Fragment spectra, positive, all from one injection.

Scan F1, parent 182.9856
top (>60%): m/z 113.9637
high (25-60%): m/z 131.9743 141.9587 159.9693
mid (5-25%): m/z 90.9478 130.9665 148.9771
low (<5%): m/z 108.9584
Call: Probably not a sample metabolite as such: iron adduct ion, FeC5H7N2O2+. (p = 0.91). Retention time: 4.9 min.

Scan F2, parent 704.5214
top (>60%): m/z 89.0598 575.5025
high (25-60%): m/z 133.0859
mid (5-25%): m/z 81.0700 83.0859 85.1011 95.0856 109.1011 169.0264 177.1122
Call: C38H75NO8P+; most likely C38H71O8P as [M+NH4]+. No structure assigned. (p = 0.73). Retention time: 5.1 min.
Peak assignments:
575.5025 C37H67O4+
169.0264 C4H10O5P+
109.1011 C8H13+
95.0856 C7H11+
85.1011 C6H13+
83.0859 C6H11+
81.0700 C6H9+
Possible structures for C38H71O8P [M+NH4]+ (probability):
CCCCCC=CCC=CCCCCCCCC(=O)OC(COC(=O)CCCCCCCCCCCCCCC)COP(=O)(O)OC: 0.30
CCCCCCC=CCC=CCCCCCCCC(=O)OC(COC(=O)CCCCCCCCCCCCCC)COP(=O)(O)OC: 0.06
CCCCCCCC=CCCCCCCCC(=O)OCC(COP(=O)(O)OC)OC(=O)CCCCCCCC=CCCCCCCC: 0.06
CCCCCC=CCC=CCCCCCCCC(=O)OCC(COP(=O)(O)OC)OC(=O)CCCCCCCCCCCCCCC (in silico): 0.04
not listed: 0.54

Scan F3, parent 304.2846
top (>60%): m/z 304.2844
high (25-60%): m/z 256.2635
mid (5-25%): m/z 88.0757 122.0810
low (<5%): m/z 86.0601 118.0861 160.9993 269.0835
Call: Tentatively N,N-bis(2-hydroxyethyl)tridecan-1-amine oxide, CCCCCCCCCCCCC[N+]([O-])(CCO)CCO or a related isomer (C17H37NO3, [M+H]+). (p = 0.66). Retention time: 4.9 min.
Peak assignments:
304.2844 precursor
256.2635 C16H34NO+
122.0810 C4H12NO3+
118.0861 C5H12NO2+
88.0757 C4H10NO+
86.0601 C4H8NO+
Possible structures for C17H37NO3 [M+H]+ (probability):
N,N-bis(2-hydroxyethyl)tridecan-1-amine oxide, CCCCCCCCCCCCC[N+]([O-])(CCO)CCO: 0.66
not listed: 0.34

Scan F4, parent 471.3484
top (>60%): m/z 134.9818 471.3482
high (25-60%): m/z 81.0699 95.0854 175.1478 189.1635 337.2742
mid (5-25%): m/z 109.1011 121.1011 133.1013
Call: The ion is C30H47O4+. This scan alone may not settle the call. (p = 0.95). Retention time: 5.2 min.
Peak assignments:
471.3482 precursor
337.2742 C21H37O3+
189.1635 C14H21+
175.1478 C13H19+
133.1013 C10H13+
121.1011 C9H13+
109.1011 C8H13+
95.0854 C7H11+
81.0699 C6H9+

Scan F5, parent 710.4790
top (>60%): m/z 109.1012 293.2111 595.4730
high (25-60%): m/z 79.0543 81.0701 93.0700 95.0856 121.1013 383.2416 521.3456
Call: Best ion formula, uncertain: C39H68NO10+. (p = 0.53). Retention time: 5.6 min.
Peak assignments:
521.3456 C30H49O7+
383.2416 C21H35O6+
293.2111 C18H29O3+
121.1013 C9H13+
109.1012 C8H13+
95.0856 C7H11+
93.0700 C7H9+
81.0701 C6H9+
79.0543 C6H7+

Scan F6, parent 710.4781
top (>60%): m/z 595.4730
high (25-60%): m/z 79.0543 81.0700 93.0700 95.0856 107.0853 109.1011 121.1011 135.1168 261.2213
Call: Best ion formula, uncertain: C39H69NO8P+. This scan alone may not settle the call. (p = 0.68). Retention time: 5.7 min.
Peak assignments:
595.4730 C35H66NO4P+•
261.2213 C18H29O+
135.1168 C10H15+
121.1011 C9H13+
109.1011 C8H13+
107.0853 C8H11+
95.0856 C7H11+
93.0700 C7H9+
81.0700 C6H9+
79.0543 C6H7+

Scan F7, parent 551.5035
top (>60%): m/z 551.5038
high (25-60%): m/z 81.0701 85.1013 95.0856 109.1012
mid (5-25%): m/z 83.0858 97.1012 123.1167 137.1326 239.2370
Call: Best ion formula, uncertain: C35H67O4+. (p = 0.70). Retention time: 5.5 min.
Peak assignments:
551.5038 precursor
239.2370 C16H31O+
137.1326 C10H17+
123.1167 C9H15+
109.1012 C8H13+
97.1012 C7H13+
95.0856 C7H11+
85.1013 C6H13+
83.0858 C6H11+
81.0701 C6H9+

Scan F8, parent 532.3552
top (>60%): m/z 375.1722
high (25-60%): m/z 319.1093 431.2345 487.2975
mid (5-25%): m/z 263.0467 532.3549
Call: Best ion formula, uncertain: C31H48NO6+. What was isolated is the M+2 isotope of that ion. Retention time: 5.6 min.

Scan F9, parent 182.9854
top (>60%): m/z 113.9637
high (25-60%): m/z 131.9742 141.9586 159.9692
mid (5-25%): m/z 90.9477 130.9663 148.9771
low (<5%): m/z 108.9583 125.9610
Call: Probably not a sample metabolite as such: iron adduct ion, FeC5H7N2O2+. (p = 0.91). Retention time: 5.2 min.

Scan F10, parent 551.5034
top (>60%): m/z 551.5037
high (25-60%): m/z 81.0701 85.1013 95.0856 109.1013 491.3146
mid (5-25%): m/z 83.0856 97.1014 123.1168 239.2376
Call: Best ion formula, uncertain: C35H67O4+. Retention time: 5.2 min.
Peak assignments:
551.5037 precursor
239.2376 C16H31O+
123.1168 C9H15+
109.1013 C8H13+
97.1014 C7H13+
95.0856 C7H11+
85.1013 C6H13+
83.0856 C6H11+
81.0701 C6H9+

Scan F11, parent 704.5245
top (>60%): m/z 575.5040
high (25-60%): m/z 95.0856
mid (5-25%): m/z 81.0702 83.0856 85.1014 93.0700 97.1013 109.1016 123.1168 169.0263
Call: Tentatively CCCCCC=CCC=CCCCCCCCC(=O)OC(COC(=O)CCCCCCCCCCCCCCC)COP(=O)(O)OC or a related isomer (C38H71O8P, [M+NH4]+). (p = 0.55). Retention time: 5.2 min.
Peak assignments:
575.5040 C37H67O4+
169.0263 C4H10O5P+
123.1168 C9H15+
109.1016 C8H13+
97.1013 C7H13+
95.0856 C7H11+
93.0700 C7H9+
85.1014 C6H13+
83.0856 C6H11+
81.0702 C6H9+
Possible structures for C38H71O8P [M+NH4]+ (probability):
CCCCCC=CCC=CCCCCCCCC(=O)OC(COC(=O)CCCCCCCCCCCCCCC)COP(=O)(O)OC: 0.55
CCCCCC=CCC=CCCCCCCCC(=O)OCC(COP(=O)(O)OC)OC(=O)CCCCCCCCCCCCCCC (in silico): 0.04
CCCCCC=CCCCCCCCC(=O)OCC(COP(=O)(O)OC)OC(=O)CCCCCCCC=CCCCCCCCCC: 0.03
not listed: 0.38

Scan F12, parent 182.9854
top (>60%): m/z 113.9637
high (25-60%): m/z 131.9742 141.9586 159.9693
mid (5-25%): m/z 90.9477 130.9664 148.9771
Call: Likely inorganic or metal-containing ion. (p = 0.80). Retention time: 5.2 min.

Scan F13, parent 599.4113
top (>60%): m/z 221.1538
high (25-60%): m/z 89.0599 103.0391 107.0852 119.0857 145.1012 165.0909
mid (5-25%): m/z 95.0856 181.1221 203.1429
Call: Best ion formula, uncertain: C40H55O4+. (p = 0.81). Retention time: 5.6 min.
Peak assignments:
221.1538 C14H21O2+
203.1429 C14H19O+
181.1221 C11H17O2+
165.0909 C10H13O2+
145.1012 C11H13+
119.0857 C9H11+
107.0852 C8H11+
103.0391 C4H7O3+
95.0856 C7H11+

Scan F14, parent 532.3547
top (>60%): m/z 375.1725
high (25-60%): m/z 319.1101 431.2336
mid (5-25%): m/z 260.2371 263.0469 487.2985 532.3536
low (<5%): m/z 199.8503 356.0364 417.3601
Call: Neutral losses: C2H7N to 487.2985. Candidate ion formulas, none certain: C31H51NO4P+ (score 0.22, explains 89%). Retention time: 5.7 min.

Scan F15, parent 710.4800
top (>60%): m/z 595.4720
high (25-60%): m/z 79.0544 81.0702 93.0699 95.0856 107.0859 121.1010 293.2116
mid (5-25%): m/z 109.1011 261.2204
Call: Best ion formula, uncertain: C39H69NO8P+. Likely class: Glycerophospholipids. This scan alone may not settle the call. (p = 0.87). Retention time: 5.6 min.
Peak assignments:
595.4720 C35H66NO4P+•
293.2116 C18H29O3+
261.2204 C18H29O+
121.1010 C9H13+
109.1011 C8H13+
107.0859 C8H11+
95.0856 C7H11+
93.0699 C7H9+
81.0702 C6H9+
79.0544 C6H7+

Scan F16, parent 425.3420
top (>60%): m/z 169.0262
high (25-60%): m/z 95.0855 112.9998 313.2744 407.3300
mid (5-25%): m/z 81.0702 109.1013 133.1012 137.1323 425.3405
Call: Best ion formula, uncertain: C29H45O2+. Some main peaks are unassigned, so the spectrum may be mixed. Retention time: 5.4 min.

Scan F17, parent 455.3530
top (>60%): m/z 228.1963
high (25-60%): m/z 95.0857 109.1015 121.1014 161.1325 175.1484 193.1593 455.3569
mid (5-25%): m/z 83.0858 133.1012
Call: The ion is C30H47O3+. (p = 1.00). Retention time: 5.4 min.
Peak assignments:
455.3569 precursor
193.1593 C13H21O+
175.1484 C13H19+
161.1325 C12H17+
133.1012 C10H13+
121.1014 C9H13+
109.1015 C8H13+
95.0857 C7H11+
83.0858 C6H11+
Possible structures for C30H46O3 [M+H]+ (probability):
Betulonic acid, C=C(C)C1CCC2(C(=O)O)CCC3(C)C(CCC4C5(C)CCC(=O)C(C)(C)C5CCC43C)C12: 0.09
9(11)-Dehydroglycyrrhetic acid, CC1(C(=O)O)CCC2(C)CCC3(C)C(=CC=C4C5(C)CCC(O)C(C)(C)C5CCC43C)C2C1: 0.06
not listed: 0.85

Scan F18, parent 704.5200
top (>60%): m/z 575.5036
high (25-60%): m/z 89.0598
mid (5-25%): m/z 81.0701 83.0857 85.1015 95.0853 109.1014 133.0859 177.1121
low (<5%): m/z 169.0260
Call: C38H75NO8P+; most likely C38H71O8P as [M+NH4]+. No structure assigned. Likely class: Glycerophospholipids. (p = 0.73). Retention time: 5.1 min.
Peak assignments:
575.5036 C37H67O4+
169.0260 C4H10O5P+
109.1014 C8H13+
95.0853 C7H11+
85.1015 C6H13+
83.0857 C6H11+
81.0701 C6H9+
Possible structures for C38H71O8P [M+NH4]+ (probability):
CCCCCC=CCC=CCCCCCCCC(=O)OC(COC(=O)CCCCCCCCCCCCCCC)COP(=O)(O)OC: 0.30
CCCCCCC=CCC=CCCCCCCCC(=O)OC(COC(=O)CCCCCCCCCCCCCC)COP(=O)(O)OC: 0.06
CCCCCCCC=CCCCCCCCC(=O)OCC(COP(=O)(O)OC)OC(=O)CCCCCCCC=CCCCCCCC: 0.06
CCCCCC=CCC=CCCCCCCCC(=O)OCC(COP(=O)(O)OC)OC(=O)CCCCCCCCCCCCCCC (in silico): 0.04
not listed: 0.54

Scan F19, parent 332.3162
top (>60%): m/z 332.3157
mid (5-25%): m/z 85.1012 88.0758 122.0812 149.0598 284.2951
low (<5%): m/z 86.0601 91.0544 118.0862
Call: C19H42NO3+; most likely C19H41NO3 as [M+H]+. No structure assigned. (p = 0.77). Retention time: 5.0 min.
Peak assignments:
332.3157 precursor
284.2951 C18H38NO+
122.0812 C4H12NO3+
118.0862 C5H12NO2+
91.0544 C7H7+
88.0758 C4H10NO+
86.0601 C4H8NO+
85.1012 C6H13+
Possible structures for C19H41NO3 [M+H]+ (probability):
CCCCCCCCCCCCCCC[N+]([O-])(CCO)CCO (in silico): 0.19
not listed: 0.81

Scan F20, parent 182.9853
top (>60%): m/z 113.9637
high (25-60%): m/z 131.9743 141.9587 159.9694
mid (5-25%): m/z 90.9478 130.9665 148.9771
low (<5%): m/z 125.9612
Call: Likely inorganic or metal-containing ion. (p = 0.80). Retention time: 4.9 min.

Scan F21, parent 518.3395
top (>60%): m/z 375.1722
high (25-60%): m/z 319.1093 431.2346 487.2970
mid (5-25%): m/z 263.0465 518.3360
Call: Neutral losses: CH5N to 487.2970. Candidate ion formulas, none certain: C30H49NO4P+ (score 0.42, explains 100%). Retention time: 5.7 min.

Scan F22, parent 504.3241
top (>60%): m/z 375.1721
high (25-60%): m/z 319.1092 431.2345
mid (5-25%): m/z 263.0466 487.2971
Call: Tentatively CC(C)(C)c1cc2c(c(C(C)(C)C)c1)OP(=O)(O)Oc1c(cc(C(C)(C)C)cc1C(C)(C)C)C2 (C29H43O4P, [M+NH4]+). (p = 0.63). Retention time: 5.7 min.
Peak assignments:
487.2971 C29H44O4P+
431.2345 C25H36O4P+
375.1721 C21H28O4P+
319.1092 C17H20O4P+
263.0466 C13H12O4P+
Possible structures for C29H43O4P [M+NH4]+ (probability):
CC(C)(C)c1cc2c(c(C(C)(C)C)c1)OP(=O)(O)Oc1c(cc(C(C)(C)C)cc1C(C)(C)C)C2: 0.63
not listed: 0.37

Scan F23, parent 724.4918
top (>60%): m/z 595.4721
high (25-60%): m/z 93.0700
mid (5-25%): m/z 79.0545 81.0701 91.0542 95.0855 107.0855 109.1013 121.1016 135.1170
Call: [M+NH4]+ of C40H67O8P; probably CCC=CCC=CCC=CCCCCCCCC(=O)OCC(COP(=O)(O)OC)OC(=O)CCCCCCCC=CCC=CCC=CCC or a near isomer. (p = 0.81). Retention time: 5.8 min.
Peak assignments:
135.1170 C10H15+
121.1016 C9H13+
109.1013 C8H13+
107.0855 C8H11+
95.0855 C7H11+
93.0700 C7H9+
91.0542 C7H7+
81.0701 C6H9+
79.0545 C6H7+
Possible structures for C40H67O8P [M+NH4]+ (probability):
CCC=CCC=CCC=CCCCCCCCC(=O)OCC(COP(=O)(O)OC)OC(=O)CCCCCCCC=CCC=CCC=CCC: 0.81
not listed: 0.19

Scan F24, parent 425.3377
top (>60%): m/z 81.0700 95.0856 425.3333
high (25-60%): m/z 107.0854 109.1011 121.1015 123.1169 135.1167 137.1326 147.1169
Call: Small ions: 147.1169 C11H15+, 137.1326 C10H17+, 135.1167 C10H15+, 123.1169 C9H15+, 121.1015 C9H13+, 109.1011 C8H13+, 107.0854 C8H11+, 95.0856 C7H11+, 81.0700 C6H9+. Retention time: 5.7 min.

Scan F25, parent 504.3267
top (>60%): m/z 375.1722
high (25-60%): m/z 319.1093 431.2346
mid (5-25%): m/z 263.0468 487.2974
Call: Tentatively CC(C)(C)c1cc2c(c(C(C)(C)C)c1)OP(=O)(O)Oc1c(cc(C(C)(C)C)cc1C(C)(C)C)C2 (C29H43O4P, [M+NH4]+). (p = 0.63). Retention time: 5.8 min.
Peak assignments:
487.2974 C29H44O4P+
431.2346 C25H36O4P+
375.1722 C21H28O4P+
319.1093 C17H20O4P+
263.0468 C13H12O4P+
Possible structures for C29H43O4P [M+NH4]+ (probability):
CC(C)(C)c1cc2c(c(C(C)(C)C)c1)OP(=O)(O)Oc1c(cc(C(C)(C)C)cc1C(C)(C)C)C2: 0.63
not listed: 0.37

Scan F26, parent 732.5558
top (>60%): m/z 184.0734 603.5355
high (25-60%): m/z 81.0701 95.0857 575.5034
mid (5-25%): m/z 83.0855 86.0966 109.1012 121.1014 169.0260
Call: The ion is C40H79NO8P+. This scan alone may not settle the call. (p = 0.94). Retention time: 5.7 min.
Peak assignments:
603.5355 C39H71O4+
575.5034 C37H67O4+
184.0734 C5H15NO4P+
169.0260 C4H10O5P+
121.1014 C9H13+
109.1012 C8H13+
95.0857 C7H11+
83.0855 C6H11+
81.0701 C6H9+

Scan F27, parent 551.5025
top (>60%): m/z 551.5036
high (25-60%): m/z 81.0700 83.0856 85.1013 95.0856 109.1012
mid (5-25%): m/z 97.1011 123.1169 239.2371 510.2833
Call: Best ion formula, uncertain: C35H67O4+. Likely class: Glycerolipids. (p = 0.70). Retention time: 5.6 min.
Peak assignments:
551.5036 precursor
239.2371 C16H31O+
123.1169 C9H15+
109.1012 C8H13+
97.1011 C7H13+
95.0856 C7H11+
85.1013 C6H13+
83.0856 C6H11+
81.0700 C6H9+

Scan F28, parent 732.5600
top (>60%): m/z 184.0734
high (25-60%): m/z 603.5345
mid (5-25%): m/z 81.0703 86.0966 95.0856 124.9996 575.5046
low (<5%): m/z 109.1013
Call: Small ions: 95.0856 C7H11+, 86.0966 C5H12N+, 81.0703 C6H9+. Candidate ion formulas, none certain: C38H79NNaO10+ (score 0.10, explains 100%). Retention time: 5.6 min.

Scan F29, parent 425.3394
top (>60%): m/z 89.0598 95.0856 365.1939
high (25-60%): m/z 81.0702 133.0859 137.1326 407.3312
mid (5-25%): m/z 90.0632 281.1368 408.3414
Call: Best ion formula, uncertain: C29H45O2+. This scan alone may not settle the call. (p = 0.61). Retention time: 5.5 min.
Peak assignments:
407.3312 C29H43O+
137.1326 C10H17+
95.0856 C7H11+
81.0702 C6H9+
Possible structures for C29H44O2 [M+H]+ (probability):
C=C(C)C(C=CC(C)C1CCC2C3C(=O)C=C4CC(O)CCC4(C)C3CCC12C)CC: 0.17
C=C(C)C(C=CC(C)C1CCC2C3CC(=O)C4CC(=O)CCC4(C)C3CCC12C)CC: 0.05
not listed: 0.78

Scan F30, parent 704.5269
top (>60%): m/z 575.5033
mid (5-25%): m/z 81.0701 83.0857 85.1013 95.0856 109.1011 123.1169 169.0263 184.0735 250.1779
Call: Tentatively CCCCCC=CCC=CCCCCCCCC(=O)OC(COC(=O)CCCCCCCCCCCCCCC)COP(=O)(O)OC or a related isomer (C38H71O8P, [M+NH4]+). (p = 0.55). Retention time: 5.3 min.
Peak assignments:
575.5033 C37H67O4+
184.0735 C5H15NO4P+
169.0263 C4H10O5P+
123.1169 C9H15+
109.1011 C8H13+
95.0856 C7H11+
85.1013 C6H13+
83.0857 C6H11+
81.0701 C6H9+
Possible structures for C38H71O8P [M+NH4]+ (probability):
CCCCCC=CCC=CCCCCCCCC(=O)OC(COC(=O)CCCCCCCCCCCCCCC)COP(=O)(O)OC: 0.55
CCCCCC=CCC=CCCCCCCCC(=O)OCC(COP(=O)(O)OC)OC(=O)CCCCCCCCCCCCCCC (in silico): 0.04
CCCCCC=CCCCCCCCC(=O)OCC(COP(=O)(O)OC)OC(=O)CCCCCCCC=CCCCCCCCCC: 0.03
not listed: 0.38

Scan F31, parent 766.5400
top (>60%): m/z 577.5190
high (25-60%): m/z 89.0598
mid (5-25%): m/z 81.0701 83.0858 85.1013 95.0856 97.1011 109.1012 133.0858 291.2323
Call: Small ions: 109.1012 C8H13+, 97.1011 C7H13+, 95.0856 C7H11+, 89.0598 C4H9O2+, 85.1013 C6H13+, 83.0858 C6H11+, 81.0701 C6H9+. Retention time: 5.3 min.

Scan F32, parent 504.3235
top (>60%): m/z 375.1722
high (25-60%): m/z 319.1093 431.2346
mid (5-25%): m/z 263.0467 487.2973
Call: Tentatively CC(C)(C)c1cc2c(c(C(C)(C)C)c1)OP(=O)(O)Oc1c(cc(C(C)(C)C)cc1C(C)(C)C)C2 (C29H43O4P, [M+NH4]+). (p = 0.63). Retention time: 5.6 min.
Peak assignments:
487.2973 C29H44O4P+
431.2346 C25H36O4P+
375.1722 C21H28O4P+
319.1093 C17H20O4P+
263.0467 C13H12O4P+
Possible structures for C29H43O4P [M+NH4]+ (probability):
CC(C)(C)c1cc2c(c(C(C)(C)C)c1)OP(=O)(O)Oc1c(cc(C(C)(C)C)cc1C(C)(C)C)C2: 0.63
not listed: 0.37

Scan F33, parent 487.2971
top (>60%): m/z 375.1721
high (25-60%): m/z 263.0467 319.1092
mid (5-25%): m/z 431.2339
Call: Tentatively CC(C)(C)c1cc2c(c(C(C)(C)C)c1)OP(=O)(O)Oc1c(cc(C(C)(C)C)cc1C(C)(C)C)C2 (C29H43O4P, [M+H]+). Likely class: Organic phosphoric acids and derivatives. (p = 0.54). Retention time: 5.7 min.
Peak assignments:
431.2339 C25H36O4P+
375.1721 C21H28O4P+
319.1092 C17H20O4P+
263.0467 C13H12O4P+
Possible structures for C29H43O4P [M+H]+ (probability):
CC(C)(C)c1cc2c(c(C(C)(C)C)c1)OP(=O)(O)Oc1c(cc(C(C)(C)C)cc1C(C)(C)C)C2: 0.54
CC(C)(C)c1ccc2c(C(C)(C)C)c1Cc1c(C(C)(C)C)ccc(c1C(C)(C)C)OP(=O)(O)O2: 0.04
COP1(=O)Oc2c(cc(C(C)(C)C)cc2C(C)(C)C)-c2cc(C(C)(C)C)cc(C(C)(C)C)c2O1: 0.04
CC(C)(C)c1cc2c(c(C(C)(C)C)c1)Cc1c(cc(C(C)(C)C)cc1C(C)(C)C)OP(=O)(O)O2: 0.04
not listed: 0.34

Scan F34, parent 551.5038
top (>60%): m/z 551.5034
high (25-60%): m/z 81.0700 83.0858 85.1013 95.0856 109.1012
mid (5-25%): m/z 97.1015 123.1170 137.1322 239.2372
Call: Best ion formula, uncertain: C35H67O4+. Likely class: Glycerolipids. (p = 0.70). Retention time: 5.3 min.
Peak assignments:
551.5034 precursor
239.2372 C16H31O+
137.1322 C10H17+
123.1170 C9H15+
109.1012 C8H13+
97.1015 C7H13+
95.0856 C7H11+
85.1013 C6H13+
83.0858 C6H11+
81.0700 C6H9+

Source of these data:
Organism: Cucumis melo
Acquired on: Q Exactive
Material: root, start section
Time: 5 days
Title: bacterized roots
